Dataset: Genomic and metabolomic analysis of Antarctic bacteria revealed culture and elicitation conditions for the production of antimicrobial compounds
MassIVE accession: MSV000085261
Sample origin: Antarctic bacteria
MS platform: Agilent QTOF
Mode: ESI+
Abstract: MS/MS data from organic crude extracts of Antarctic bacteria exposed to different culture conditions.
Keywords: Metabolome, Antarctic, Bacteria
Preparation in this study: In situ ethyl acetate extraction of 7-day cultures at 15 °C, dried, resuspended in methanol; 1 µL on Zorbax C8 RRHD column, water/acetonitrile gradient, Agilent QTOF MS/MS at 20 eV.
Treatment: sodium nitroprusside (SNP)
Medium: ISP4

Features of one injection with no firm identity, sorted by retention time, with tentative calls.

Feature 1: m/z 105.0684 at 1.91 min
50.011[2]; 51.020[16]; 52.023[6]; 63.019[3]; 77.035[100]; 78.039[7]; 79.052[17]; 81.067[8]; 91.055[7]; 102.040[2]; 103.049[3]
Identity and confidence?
The ion is C8H9+. This scan alone may not settle the call. Some main peaks are unassigned, so the spectrum may be mixed.

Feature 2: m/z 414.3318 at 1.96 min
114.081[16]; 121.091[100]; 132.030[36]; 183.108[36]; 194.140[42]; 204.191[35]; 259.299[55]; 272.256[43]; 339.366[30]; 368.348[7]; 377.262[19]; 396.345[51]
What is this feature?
Ion formula probably C27H44NO2+. This scan alone may not settle the call.

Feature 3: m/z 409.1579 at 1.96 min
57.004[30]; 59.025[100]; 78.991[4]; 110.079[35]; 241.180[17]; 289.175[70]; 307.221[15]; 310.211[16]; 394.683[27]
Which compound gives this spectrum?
Ion formula probably C22H26NaO6+. This scan alone may not settle the call.

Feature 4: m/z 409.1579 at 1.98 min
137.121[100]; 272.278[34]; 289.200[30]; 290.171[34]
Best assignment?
Ion formula probably C22H26NaO6+. This scan alone may not settle the call. Some main peaks are unassigned, so the spectrum may be mixed.

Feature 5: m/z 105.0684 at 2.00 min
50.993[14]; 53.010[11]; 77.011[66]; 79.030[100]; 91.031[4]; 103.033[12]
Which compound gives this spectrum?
The ion is C8H9+. This scan alone may not settle the call.

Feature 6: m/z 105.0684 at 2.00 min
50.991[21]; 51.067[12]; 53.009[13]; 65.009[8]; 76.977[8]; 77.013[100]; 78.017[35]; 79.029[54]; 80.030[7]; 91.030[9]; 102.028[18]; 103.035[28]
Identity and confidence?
The ion is C8H9+. This scan alone may not settle the call. Some main peaks are unassigned, so the spectrum may be mixed.

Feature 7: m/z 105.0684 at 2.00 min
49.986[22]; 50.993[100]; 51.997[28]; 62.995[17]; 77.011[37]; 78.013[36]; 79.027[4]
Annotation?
The ion is C8H9+. This scan alone may not settle the call. Some main peaks are unassigned, so the spectrum may be mixed.

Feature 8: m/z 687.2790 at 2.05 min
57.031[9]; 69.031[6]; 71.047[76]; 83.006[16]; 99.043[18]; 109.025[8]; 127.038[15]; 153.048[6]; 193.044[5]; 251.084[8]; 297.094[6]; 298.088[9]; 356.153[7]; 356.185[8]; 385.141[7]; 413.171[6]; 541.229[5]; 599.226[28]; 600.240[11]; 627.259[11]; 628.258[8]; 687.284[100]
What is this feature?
Ion formula probably C30H48NaO16+. Another ion of the same compound would help confirm this.

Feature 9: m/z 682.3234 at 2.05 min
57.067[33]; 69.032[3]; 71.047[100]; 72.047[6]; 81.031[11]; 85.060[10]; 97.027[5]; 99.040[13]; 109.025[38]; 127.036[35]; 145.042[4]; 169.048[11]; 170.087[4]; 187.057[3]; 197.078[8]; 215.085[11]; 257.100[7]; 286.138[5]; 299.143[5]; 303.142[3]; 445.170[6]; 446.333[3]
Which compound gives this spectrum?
Likely formula C30H48O16 ([M+NH4]+, ion C30H52NO16+). Some main peaks are unassigned, so the spectrum may be mixed.

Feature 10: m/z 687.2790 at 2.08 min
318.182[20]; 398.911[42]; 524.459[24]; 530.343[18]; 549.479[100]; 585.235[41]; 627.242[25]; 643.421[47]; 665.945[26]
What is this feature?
Ion formula probably C30H48NaO16+. Another ion of the same compound would help confirm this.

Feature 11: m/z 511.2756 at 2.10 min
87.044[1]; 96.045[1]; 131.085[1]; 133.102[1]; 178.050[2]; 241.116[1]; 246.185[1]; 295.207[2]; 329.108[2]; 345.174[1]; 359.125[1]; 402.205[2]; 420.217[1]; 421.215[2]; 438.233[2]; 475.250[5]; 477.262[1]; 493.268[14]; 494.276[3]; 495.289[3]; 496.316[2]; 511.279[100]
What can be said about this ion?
Neutral losses: H2O to 493.268. By mass alone: 87.044 C4H7O2+. Ranked ion formulas (unconfirmed): C24H39N4O8+, score 0.11.

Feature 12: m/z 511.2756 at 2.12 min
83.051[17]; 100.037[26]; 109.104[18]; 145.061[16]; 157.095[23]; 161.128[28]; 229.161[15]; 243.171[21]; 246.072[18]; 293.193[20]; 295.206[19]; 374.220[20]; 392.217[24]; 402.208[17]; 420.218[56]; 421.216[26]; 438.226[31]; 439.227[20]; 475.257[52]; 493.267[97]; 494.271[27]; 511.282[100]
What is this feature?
Neutral losses: H2O to 493.267, 2 H2O to 475.257. Ranked ion formulas (unconfirmed): C24H39N4O8+, score 0.08.

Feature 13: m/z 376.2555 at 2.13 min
57.070[100] "C4H9+"; 87.103[8]; 105.066[12] "C3H9N2O2+"; 109.062[9]; 125.069[16]; 125.084[6]; 126.060[6]; 190.081[4]; 191.113[4]; 192.101[9] "C11H14NO2+ (C10H20N2O lost)"; 203.112[9]; 208.157[4]; 210.112[4]; 218.133[24]; 219.123[5]; 221.104[14]; 228.893[7]; 275.177[11] "C16H23N2O2+ (C5H11NO lost)"; 292.208[3]; 302.181[24]
Identity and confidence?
[M+H]+ of C21H33N3O3; best candidate, uncertain: CC(C)(C)C(=O)Nc1cc(NC(=O)C(C)(C)C)cc(NC(=O)C(C)(C)C)c1. This scan alone may not settle the call. Confidence 0.59.
Structure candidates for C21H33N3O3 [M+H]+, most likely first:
- 0.59 CC(C)(C)C(=O)Nc1cc(NC(=O)C(C)(C)C)cc(NC(=O)C(C)(C)C)c1
- 0.41 not listed

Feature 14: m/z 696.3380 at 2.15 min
57.070[94] "C4H9+"; 69.034[33] "C4H5O+"; 71.049[100] "C4H7O+"; 71.082[9]; 72.052[21]; 81.032[24]; 85.065[52] "C5H9O+"; 97.029[20] "C5H5O2+"; 99.042[14]; 103.042[11]; 109.027[48] "C6H5O2+"; 120.965[15]; 127.037[96] "C6H7O3+"; 153.054[15] "C8H9O3+"; 155.070[14] "C8H11O3+"; 167.076[8]; 204.068[12]; 215.090[12] "C10H15O5+"; 217.096[10]; 229.099[9] "C18H13+"; 443.277[12]; 535.477[8]
What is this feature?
Ion formula probably C31H54NO16+. Confidence 0.64.
Structure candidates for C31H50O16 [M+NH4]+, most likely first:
- 0.34 O-acyl sugar AS14, CCCC(C)C(=O)OC1C(COC(C)=O)OC(OC2(CO)OC(CO)C(OC(C)=O)C2O)C(OC(=O)C(C)C)C1OC(=O)C(C)CC
- 0.66 not listed

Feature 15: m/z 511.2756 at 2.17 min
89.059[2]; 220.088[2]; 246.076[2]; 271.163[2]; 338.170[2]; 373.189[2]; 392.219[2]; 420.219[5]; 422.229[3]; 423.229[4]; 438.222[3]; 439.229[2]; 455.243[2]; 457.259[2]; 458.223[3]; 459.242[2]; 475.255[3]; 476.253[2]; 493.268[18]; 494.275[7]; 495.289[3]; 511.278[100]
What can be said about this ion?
Neutral losses: H2O to 493.268, 2 H2O to 475.255. By mass alone: 89.059 C4H9O2+. Ranked ion formulas (unconfirmed): C29H39N2O6+, score 0.38.

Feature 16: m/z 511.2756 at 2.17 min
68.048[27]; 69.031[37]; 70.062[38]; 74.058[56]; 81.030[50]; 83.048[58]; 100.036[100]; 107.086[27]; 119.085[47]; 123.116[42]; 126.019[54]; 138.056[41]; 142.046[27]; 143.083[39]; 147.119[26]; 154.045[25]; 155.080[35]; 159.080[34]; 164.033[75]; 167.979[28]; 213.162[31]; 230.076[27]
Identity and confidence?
By mass alone: 107.086 C8H11+.

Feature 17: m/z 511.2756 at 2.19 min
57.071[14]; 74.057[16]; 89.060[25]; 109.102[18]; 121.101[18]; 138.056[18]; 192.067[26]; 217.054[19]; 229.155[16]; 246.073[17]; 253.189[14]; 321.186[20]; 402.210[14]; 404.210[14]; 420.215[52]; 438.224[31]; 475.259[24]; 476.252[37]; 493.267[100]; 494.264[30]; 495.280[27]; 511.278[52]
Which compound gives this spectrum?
Neutral losses: H2O to 493.267, C3H9NO2 to 420.215. By mass alone: 109.102 C8H13+, 89.060 C4H9O2+. Often a marker: 89.060 (polyethylene glycol unit); isomers are possible.

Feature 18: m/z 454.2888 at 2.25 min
57.032[15] "C3H5O+"; 57.070[100] "C4H9+"; 59.047[21]; 62.060[27] "C2H8NO+"; 67.052[21]; 69.071[29] "C5H9+"; 71.086[39] "C5H11+"; 73.062[15]; 85.102[42] "C6H13+"; 96.089[12]; 97.101[11] "C7H13+"; 109.099[40]; 140.064[13]; 143.087[19]; 173.028[18]; 259.249[8]; 282.269[8]; 285.117[13]; 313.269[16]; 314.278[9]; 416.939[8]; 445.652[5]
Identity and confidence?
Probably LPE 16:0, C21H44NO7P, as [M+H]+. Confidence 0.72.

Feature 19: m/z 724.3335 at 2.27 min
57.070[4]; 71.051[26]; 85.064[8] "C5H9O+"; 97.026[3]; 169.046[9]; 187.055[7]; 198.076[5] "C9H12NO4+"; 215.088[4]; 229.112[4]; 257.102[32] "C12H17O6+"; 285.129[4]; 300.158[4]; 317.156[5] "C15H25O7+"; 318.124[4]; 331.163[9]; 345.152[100] "C16H25O8+"; 346.155[12]; 359.165[16] "C24H23O3+"; 360.168[5]; 373.184[14] "C18H29O8+"; 415.190[4]; 694.609[4]
Best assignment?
Likely formula C32H50O17 ([M+NH4]+, ion C32H54NO17+). This scan alone may not settle the call. Confidence 0.75.

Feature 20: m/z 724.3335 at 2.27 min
57.034[6] "C3H5O+"; 57.070[54] "C4H9+"; 71.049[100] "C4H7O+"; 72.051[12]; 81.034[12] "C5H5O+"; 85.064[22] "C5H9O+"; 89.059[5] "C4H9O2+"; 103.036[13]; 109.030[27]; 110.032[14]; 120.964[13]; 127.039[82] "C6H7O3+"; 128.041[16]; 164.010[17]; 169.048[28] "C8H9O4+"; 187.063[13]; 197.079[6] "C10H13O4+"; 201.070[5] "C16H9+"; 257.097[7] "C19H13O+"; 271.118[6] "C13H19O6+"; 285.873[6]; 339.831[9]
What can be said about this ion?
Likely formula C32H50O17 ([M+NH4]+, ion C32H54NO17+). Confidence 0.76.

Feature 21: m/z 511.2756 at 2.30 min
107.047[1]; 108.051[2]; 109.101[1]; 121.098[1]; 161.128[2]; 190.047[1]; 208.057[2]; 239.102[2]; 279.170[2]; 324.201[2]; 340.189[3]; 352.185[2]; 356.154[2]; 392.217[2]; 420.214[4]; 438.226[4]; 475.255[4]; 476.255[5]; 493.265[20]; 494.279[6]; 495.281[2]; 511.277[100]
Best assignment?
Neutral losses: H2O to 493.265, 2 H2O to 475.255, C3H9NO2 to 420.214. By mass alone: 109.101 C8H13+.

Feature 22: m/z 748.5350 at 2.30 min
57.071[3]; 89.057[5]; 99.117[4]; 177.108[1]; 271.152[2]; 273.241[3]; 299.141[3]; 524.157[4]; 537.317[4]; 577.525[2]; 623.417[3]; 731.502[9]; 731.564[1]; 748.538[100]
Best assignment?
Ion formula probably C36H78NO14+. This scan alone may not settle the call.
